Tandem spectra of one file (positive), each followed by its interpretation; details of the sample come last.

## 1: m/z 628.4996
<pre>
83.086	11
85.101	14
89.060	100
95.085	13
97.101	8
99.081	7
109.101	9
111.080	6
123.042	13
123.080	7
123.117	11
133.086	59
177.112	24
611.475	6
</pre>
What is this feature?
[M+NH4]+ of C32H66O10; a weak lead is CCCCCCCCCCCCCCOCCOCCOCCOCCOCCOCCOCCOCCOCCO or something close to it. Class: Organooxygen compounds. Observed at 11.3 min.
Annotated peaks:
83.086: C6H11+
85.101: C6H13+
89.060: C4H9O2+
95.085: C7H11+
97.101: C7H13+
99.081: C6H11O+
109.101: C8H13+
111.080: C7H11O+
123.080: C8H11O+
123.117: C9H15+
133.086: C6H13O3+
177.112: C8H17O4+
Possible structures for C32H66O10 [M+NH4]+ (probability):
CCCCCCCCCCCCCCOCCOCCOCCOCCOCCOCCOCCOCCOCCO (0.65)
none of these (0.35)

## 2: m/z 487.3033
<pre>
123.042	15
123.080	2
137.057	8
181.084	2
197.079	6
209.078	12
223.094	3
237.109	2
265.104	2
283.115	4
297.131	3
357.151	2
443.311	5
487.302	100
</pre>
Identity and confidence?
Fragments with one fitting formula: 123.080 C8H11O+. Formula candidates: C27H44NaO6+ 0.10. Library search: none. Observed at 11.0 min.

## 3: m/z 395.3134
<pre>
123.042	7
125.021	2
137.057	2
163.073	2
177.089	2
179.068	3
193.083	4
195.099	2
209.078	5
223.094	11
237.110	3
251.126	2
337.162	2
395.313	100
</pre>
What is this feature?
Formula: undetermined. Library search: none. Observed at 11.3 min.

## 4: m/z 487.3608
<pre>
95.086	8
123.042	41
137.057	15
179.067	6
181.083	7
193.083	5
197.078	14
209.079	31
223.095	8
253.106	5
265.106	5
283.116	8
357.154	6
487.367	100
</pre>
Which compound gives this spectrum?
Fragments with one fitting formula: 95.086 C7H11+. Formula: undetermined. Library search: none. Observed at 11.1 min.

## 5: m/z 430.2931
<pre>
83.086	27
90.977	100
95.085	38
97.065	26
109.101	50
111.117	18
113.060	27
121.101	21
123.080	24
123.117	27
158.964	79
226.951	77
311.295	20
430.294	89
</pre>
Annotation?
C24H41NNaO4+; most likely C24H41NO4 as [M+Na]+. No structure assigned. This ion alone may not settle the call. Observed at 10.8 min.
Annotated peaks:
83.086: C6H11+
95.085: C7H11+
97.065: C6H9O+
109.101: C8H13+
111.117: C8H15+
113.060: C6H9O2+
121.101: C9H13+
123.080: C8H11O+
123.117: C9H15+
311.295: C20H39O2+ (loss of C4H2NNaO2)
430.294: C24H41NNaO4+ precursor

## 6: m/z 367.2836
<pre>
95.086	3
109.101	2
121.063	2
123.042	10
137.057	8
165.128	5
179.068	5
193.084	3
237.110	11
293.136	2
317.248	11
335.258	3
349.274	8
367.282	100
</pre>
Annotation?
Losses from the precursor: H2O to 349.274, CH4O to 335.258. Fragments with one fitting formula: 165.128 C11H17O+, 109.101 C8H13+, 95.086 C7H11+. Formula: undetermined. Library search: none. Observed at 11.0 min.

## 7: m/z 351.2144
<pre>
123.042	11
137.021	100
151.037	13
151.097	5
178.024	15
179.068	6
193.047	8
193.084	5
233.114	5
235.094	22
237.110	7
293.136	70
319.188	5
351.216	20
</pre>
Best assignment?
Ion formula probably C18H32NaO5+. This spectrum alone may not be enough to confirm it. Observed at 11.1 min.
Annotated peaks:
123.042: C5H8NaO2+
137.021: C5H6NaO3+
151.037: C6H8NaO3+
151.097: C6H15O4+
179.068: C8H12NaO3+ (loss of C10H20O2)
193.047: C8H10NaO4+ (loss of C10H22O)
193.084: C9H14NaO3+ (loss of C9H18O2)
233.114: C12H18NaO3+ (loss of C6H14O2)
235.094: C11H16NaO4+ (loss of C7H16O)
237.110: C11H18NaO4+ (loss of C7H14O)
293.136: C14H22NaO5+ (loss of C4H10)
319.188: C17H28NaO4+ (loss of CH4O)
351.216: C18H32NaO5+ precursor

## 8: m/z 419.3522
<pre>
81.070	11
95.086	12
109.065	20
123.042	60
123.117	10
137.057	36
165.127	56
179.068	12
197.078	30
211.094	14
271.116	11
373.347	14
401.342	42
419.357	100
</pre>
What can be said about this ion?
Losses from the precursor: H2O to 401.342, CH2O2 to 373.347. Fragments with one fitting formula: 165.127 C11H17O+, 123.117 C9H15+, 109.065 C7H9O+, 95.086 C7H11+, 81.070 C6H9+. Formula: undetermined. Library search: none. Observed at 11.4 min.

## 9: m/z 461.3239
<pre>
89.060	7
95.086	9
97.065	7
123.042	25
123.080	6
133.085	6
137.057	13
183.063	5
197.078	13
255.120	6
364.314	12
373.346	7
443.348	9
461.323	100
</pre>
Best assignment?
Ion formula probably C26H46NaO5+. Observed at 11.3 min.
Annotated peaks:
95.086: C7H11+
97.065: C6H9O+
123.042: C5H8NaO2+
123.080: C8H11O+
137.057: C6H10NaO2+
183.063: C7H12NaO4+
197.078: C8H14NaO4+
255.120: C11H20NaO5+
461.323: C26H46NaO5+ precursor

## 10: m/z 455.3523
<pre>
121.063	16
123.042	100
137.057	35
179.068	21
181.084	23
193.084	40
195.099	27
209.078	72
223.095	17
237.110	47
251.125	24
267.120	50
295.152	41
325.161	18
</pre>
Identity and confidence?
Ion formula C30H47O3+; adduct and structure open. A better scan would help confirm this. Much of the strong signal is not assigned to this ion. Observed at 10.9 min.

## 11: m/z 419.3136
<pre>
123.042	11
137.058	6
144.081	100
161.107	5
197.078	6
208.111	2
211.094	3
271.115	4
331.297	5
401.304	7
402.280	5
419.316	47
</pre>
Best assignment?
Ion formula C24H44NaO4+; adduct and structure open. A better scan would help confirm this. Much of the strong signal is not assigned to this ion. Observed at 10.9 min.

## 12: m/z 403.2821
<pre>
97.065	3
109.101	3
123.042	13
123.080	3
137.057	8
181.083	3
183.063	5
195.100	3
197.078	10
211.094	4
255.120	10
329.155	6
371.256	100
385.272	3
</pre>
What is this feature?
Ion formula probably C23H40NaO4+. A better scan would help confirm this. Observed at 11.2 min.
Annotated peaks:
123.042: C5H8NaO2+
137.057: C6H10NaO2+
183.063: C7H12NaO4+
197.078: C8H14NaO4+
371.256: C22H36NaO3+ (loss of CH4O)

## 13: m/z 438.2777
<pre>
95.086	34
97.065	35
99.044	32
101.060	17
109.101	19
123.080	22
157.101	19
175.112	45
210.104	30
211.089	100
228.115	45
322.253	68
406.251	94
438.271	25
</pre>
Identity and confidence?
C25H41ClNO3+; most likely C25H40ClNO3 as [M+H]+. No structure assigned. Observed at 10.7 min.
Annotated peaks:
95.086: C7H11+
97.065: C6H9O+
99.044: C5H7O2+
101.060: C5H9O2+
109.101: C8H13+
123.080: C8H11O+
157.101: C12H13+
175.112: C12H15O+
210.104: C12H17ClN+
211.089: C12H16ClO+
228.115: C12H19ClNO+
322.253: C23H32N+ (loss of C2H9ClO3)
406.251: C24H37ClNO2+ (loss of CH4O)

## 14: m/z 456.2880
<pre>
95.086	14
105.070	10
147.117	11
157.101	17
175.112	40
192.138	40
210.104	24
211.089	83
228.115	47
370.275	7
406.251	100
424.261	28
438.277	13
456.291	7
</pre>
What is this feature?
Ion formula probably C25H43ClNO4+. Observed at 10.7 min.
Annotated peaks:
95.086: C7H11+
105.070: C8H9+
147.117: C11H15+
157.101: C12H13+
175.112: C12H15O+
192.138: C12H18NO+
210.104: C12H17ClN+
211.089: C12H16ClO+
228.115: C12H19ClNO+
370.275: C24H36NO2+ (loss of CH7ClO2)
406.251: C24H37ClNO2+ (loss of CH6O2)
424.261: C24H39ClNO3+ (loss of CH4O)
438.277: C25H41ClNO3+ (loss of H2O)
456.291: C25H43ClNO4+ precursor

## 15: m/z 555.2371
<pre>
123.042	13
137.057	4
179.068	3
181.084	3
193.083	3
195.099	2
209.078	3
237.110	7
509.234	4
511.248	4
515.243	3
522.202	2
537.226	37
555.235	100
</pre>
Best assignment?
C33H32N4NaO3+; most likely C33H32N4O3 as [M+Na]+. No structure assigned. Class: Tetrapyrroles and derivatives. This ion alone may not settle the call. Observed at 11.4 min.
Annotated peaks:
123.042: C5H8NaO2+
137.057: C6H10NaO2+
179.068: C8H12NaO3+
181.084: C8H14NaO3+
195.099: C9H16NaO3+
237.110: C12H14N4Na+
511.248: C32H32N4NaO+ (loss of CO2)
537.226: C33H30N4NaO2+ (loss of H2O)
555.235: C33H32N4NaO3+ precursor

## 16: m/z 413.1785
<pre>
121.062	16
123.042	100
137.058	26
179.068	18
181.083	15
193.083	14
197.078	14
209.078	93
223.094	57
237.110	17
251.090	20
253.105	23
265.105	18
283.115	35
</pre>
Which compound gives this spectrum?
Formula candidates: C18H30NaO9+ 0.34. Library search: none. Observed at 11.1 min.

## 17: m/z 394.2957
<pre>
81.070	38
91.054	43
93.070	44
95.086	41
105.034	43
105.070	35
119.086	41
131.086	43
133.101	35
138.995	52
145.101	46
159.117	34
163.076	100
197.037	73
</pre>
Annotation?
Probably MG 20:5, C23H36O4, as [M+NH4]+. Observed at 10.7 min.
Annotated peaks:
81.070: C6H9+
91.054: C7H7+
93.070: C7H9+
95.086: C7H11+
105.034: C7H5O+
105.070: C8H9+
119.086: C9H11+
131.086: C10H11+
133.101: C10H13+
145.101: C11H13+
159.117: C12H15+
163.076: C10H11O2+

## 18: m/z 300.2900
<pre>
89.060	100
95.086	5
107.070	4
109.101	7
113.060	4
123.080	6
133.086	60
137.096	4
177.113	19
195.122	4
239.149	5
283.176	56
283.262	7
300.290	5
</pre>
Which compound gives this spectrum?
Ion formula C18H38NO2+; adduct and structure open. Observed at 11.0 min.

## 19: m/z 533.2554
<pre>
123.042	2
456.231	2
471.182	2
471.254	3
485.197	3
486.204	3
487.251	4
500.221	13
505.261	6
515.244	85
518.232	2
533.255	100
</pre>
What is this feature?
C33H33N4O3+; most likely C33H32N4O3 as [M+H]+. No structure assigned. Class: Tetrapyrroles and derivatives. Observed at 11.4 min.
Annotated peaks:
471.254: C32H31N4+ (loss of CH2O3)
487.251: C32H31N4O+ (loss of CH2O2)
500.221: C32H28N4O2+•
505.261: C32H33N4O2+ (loss of CO)
515.244: C33H31N4O2+ (loss of H2O)
533.255: C33H33N4O3+ precursor

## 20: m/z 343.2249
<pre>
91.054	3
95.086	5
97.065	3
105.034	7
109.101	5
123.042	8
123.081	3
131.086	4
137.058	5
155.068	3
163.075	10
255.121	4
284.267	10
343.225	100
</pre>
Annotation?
Ion formula probably C20H32NaO3+. Observed at 10.7 min.
Annotated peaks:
91.054: C7H7+
95.086: C7H11+
97.065: C6H9O+
105.034: C7H5O+
109.101: C8H13+
123.042: C5H8NaO2+
123.081: C8H11O+
131.086: C10H11+
137.058: C6H10NaO2+
155.068: C6H12NaO3+ (loss of C14H20)
163.075: C10H11O2+ (loss of C10H21NaO)
343.225: C20H32NaO3+ precursor

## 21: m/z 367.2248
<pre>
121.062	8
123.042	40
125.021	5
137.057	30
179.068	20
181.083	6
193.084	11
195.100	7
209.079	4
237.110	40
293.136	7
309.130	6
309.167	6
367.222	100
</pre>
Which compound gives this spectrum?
Formula: undetermined. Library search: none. Observed at 10.7 min.

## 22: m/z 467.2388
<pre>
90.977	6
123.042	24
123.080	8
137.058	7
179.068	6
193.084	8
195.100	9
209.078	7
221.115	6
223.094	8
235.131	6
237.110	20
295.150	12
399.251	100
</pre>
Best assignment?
Ion formula probably C19H41NaO9P+. This ion alone may not settle the call. Observed at 10.7 min.
Annotated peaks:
123.080: C8H11O+
399.251: C18H40O7P+ (loss of CHNaO2)

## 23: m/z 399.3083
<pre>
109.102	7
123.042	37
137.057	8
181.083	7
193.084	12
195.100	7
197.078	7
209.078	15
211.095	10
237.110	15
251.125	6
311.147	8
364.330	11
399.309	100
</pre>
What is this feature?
C21H44NaO5+; most likely C21H44O5 as [M+Na]+. No structure assigned. Class: Organooxygen compounds. This ion alone may not settle the call. Observed at 11.2 min.
Annotated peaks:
109.102: C8H13+
399.309: C21H44NaO5+ precursor

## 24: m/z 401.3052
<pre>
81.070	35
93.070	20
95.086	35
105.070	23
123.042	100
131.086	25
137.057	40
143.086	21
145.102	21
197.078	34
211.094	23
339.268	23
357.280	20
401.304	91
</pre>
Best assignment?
Fragments with one fitting formula: 145.102 C11H13+, 143.086 C11H11+, 131.086 C10H11+, 105.070 C8H9+, 95.086 C7H11+, 93.070 C7H9+, 81.070 C6H9+. Formula: undetermined. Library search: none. Observed at 11.3 min.

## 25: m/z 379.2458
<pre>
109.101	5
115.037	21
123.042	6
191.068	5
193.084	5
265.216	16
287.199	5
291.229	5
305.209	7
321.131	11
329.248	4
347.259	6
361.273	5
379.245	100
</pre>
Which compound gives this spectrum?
Ion formula probably C20H36NaO5+. Observed at 10.8 min.
Annotated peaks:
109.101: C8H13+
115.037: C3H8NaO3+
123.042: C5H8NaO2+
191.068: C9H12NaO3+ (loss of C11H24O2)
193.084: C9H14NaO3+ (loss of C11H22O2)
265.216: C17H29O2+ (loss of C3H7NaO3)
287.199: C17H28NaO2+ (loss of C3H8O3)
291.229: C17H32NaO2+ (loss of C3H4O3)
305.209: C17H30NaO3+ (loss of C3H6O2)
379.245: C20H36NaO5+ precursor

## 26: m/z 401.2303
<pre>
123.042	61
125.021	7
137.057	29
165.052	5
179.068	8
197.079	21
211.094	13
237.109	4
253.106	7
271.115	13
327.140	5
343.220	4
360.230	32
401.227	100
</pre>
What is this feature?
Formula candidates: C22H34NaO5+ 0.12. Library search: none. Observed at 10.8 min.

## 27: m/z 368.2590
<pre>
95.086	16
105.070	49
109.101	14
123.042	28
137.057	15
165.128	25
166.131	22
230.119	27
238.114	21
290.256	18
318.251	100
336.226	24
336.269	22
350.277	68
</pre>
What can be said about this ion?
Fragments with one fitting formula: 165.128 C11H17O+, 109.101 C8H13+, 105.070 C8H9+, 95.086 C7H11+. Formula: undetermined. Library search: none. Observed at 11.0 min.

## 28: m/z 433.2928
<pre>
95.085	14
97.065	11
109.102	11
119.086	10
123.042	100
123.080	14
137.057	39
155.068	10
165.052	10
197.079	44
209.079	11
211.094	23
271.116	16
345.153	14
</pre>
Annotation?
Ion formula probably C24H42NaO5+. A better scan would help confirm this. Observed at 11.0 min.
Annotated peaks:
95.085: C7H11+
97.065: C6H9O+
109.102: C8H13+
119.086: C9H11+
123.042: C5H8NaO2+
123.080: C8H11O+
137.057: C6H10NaO2+
155.068: C6H12NaO3+
165.052: C7H10NaO3+
197.079: C8H14NaO4+
209.079: C9H14NaO4+
211.094: C9H16NaO4+

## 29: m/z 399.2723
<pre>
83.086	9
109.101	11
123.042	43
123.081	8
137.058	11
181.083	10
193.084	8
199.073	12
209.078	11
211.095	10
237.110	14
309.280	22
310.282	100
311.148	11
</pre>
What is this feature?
Fragments with one fitting formula: 123.081 C8H11O+, 109.101 C8H13+, 83.086 C6H11+. Formula: undetermined. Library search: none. Observed at 10.7 min.

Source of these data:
Organism listed for the study: Coral
Mass spectrometer: Q Exactive
Data set: Coral Organelles
